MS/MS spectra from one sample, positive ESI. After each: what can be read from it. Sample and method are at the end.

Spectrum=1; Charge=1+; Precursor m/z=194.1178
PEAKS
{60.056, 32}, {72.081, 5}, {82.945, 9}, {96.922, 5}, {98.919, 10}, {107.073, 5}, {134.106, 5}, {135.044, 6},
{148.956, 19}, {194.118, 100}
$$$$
Ion formula C11H16NO2+; adduct and structure open. A better scan would help confirm this. Observed at 0.3 min.

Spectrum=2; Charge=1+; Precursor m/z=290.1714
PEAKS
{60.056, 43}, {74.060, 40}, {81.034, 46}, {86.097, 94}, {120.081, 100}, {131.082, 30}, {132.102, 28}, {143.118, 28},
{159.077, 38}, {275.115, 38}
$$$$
Ion formula probably C12H24N3O5+. A better scan would help confirm this. Observed at 0.8 min.
Peak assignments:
- 74.060 = C3H8NO+
- 81.034 = C5H5O+
- 86.097 = C5H12N+
- 120.081 = C8H10N+
- 131.082 = C5H11N2O2+
- 132.102 = C6H14NO2+
- 143.118 = C7H15N2O+
- 159.077 = C6H11N2O3+

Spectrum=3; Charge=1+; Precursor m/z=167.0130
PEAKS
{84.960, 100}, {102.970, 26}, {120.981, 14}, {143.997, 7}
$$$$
Likely inorganic or metal-containing ion. Observed at 1.1 min.

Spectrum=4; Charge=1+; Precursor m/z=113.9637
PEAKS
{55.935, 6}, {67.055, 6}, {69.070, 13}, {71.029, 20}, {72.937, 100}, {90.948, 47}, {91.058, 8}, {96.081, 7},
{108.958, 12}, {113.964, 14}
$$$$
Likely iron adduct ion: FeC2H4NO+. Observed at 1.2 min.

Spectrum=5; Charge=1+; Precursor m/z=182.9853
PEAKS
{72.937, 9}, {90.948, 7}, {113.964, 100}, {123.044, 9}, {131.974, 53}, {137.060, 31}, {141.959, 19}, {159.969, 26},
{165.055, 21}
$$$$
Likely inorganic or metal-containing ion. A better scan would help confirm this. Observed at 1.2 min.

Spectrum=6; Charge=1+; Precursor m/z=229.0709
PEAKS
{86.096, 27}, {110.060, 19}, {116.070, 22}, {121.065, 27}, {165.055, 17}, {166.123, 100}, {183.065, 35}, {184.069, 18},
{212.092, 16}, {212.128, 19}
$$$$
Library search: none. No confident formula. Precursor loses CH2O2 to 183.065, CH2O2 + H2O to 165.055. Low-mass fragments fit 121.065 C8H9O+, 110.060 C6H8NO+. Observed at 1.3 min.

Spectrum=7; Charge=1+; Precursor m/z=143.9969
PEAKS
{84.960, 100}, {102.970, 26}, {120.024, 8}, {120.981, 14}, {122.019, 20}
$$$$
Likely inorganic or metal-containing ion. Observed at 1.3 min.

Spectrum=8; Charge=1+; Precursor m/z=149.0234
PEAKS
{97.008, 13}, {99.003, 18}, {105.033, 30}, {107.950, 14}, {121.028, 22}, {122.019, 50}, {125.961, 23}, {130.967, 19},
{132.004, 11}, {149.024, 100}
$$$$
Ion formula probably C8H5O3+. May be an in-source fragment. Observed at 1.3 min.

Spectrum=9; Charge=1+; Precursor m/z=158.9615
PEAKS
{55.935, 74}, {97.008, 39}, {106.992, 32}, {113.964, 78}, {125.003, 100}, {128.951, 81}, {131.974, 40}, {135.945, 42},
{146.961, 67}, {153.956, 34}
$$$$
Likely inorganic or metal-containing ion. Observed at 1.4 min.

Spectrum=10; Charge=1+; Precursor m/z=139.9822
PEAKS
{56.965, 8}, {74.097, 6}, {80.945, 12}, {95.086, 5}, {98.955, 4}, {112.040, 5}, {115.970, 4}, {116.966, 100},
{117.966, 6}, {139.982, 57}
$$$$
Likely inorganic or metal-containing ion. A better scan would help confirm this. Observed at 1.4 min.

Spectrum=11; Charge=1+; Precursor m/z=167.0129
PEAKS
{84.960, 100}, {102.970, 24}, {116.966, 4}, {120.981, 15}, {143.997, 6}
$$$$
Likely inorganic or metal-containing ion. Observed at 1.4 min.

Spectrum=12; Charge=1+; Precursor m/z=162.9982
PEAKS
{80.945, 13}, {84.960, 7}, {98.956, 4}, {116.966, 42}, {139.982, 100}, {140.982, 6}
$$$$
Likely inorganic or metal-containing ion. Observed at 1.4 min.

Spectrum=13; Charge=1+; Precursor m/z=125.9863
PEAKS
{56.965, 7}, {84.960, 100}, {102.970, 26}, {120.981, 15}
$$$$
Likely calcium adduct ion: CaC3H4NO2+. Observed at 1.4 min.

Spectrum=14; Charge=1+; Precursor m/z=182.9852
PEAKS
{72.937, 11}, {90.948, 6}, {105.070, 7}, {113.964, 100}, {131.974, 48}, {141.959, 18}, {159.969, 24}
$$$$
Likely inorganic or metal-containing ion. Observed at 1.5 min.

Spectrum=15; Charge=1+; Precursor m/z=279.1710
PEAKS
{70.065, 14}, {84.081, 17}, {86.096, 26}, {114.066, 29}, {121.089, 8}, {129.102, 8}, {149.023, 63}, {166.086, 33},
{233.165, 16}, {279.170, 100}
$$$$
Ion formula probably C15H23N2O3+. Observed at 1.5 min.
Peak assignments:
- 70.065 = C4H8N+
- 84.081 = C5H10N+
- 86.096 = C5H12N+
- 121.089 = C8H11N+•
- 129.102 = C6H13N2O+
- 149.023 = C8H5O3+
- 166.086 = C9H12NO2+
- 233.165 = C14H21N2O+ loss of CH2O2
- 279.170 = C15H23N2O3+ precursor

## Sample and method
Species: Homo sapiens
Acquired on: Q Exactive
Preparation in this study: Fecal samples (200 mg in 1 ml) extracted and analysed by C18 reversed-phase UHPLC on a Thermo Q Exactive in positive mode.
Treatment: stored in buffer
Material: stool
Method: C18 RP UHPLC positive, Q Exactive
Data set: Neurogerm Core buffer-stored samples.
Repository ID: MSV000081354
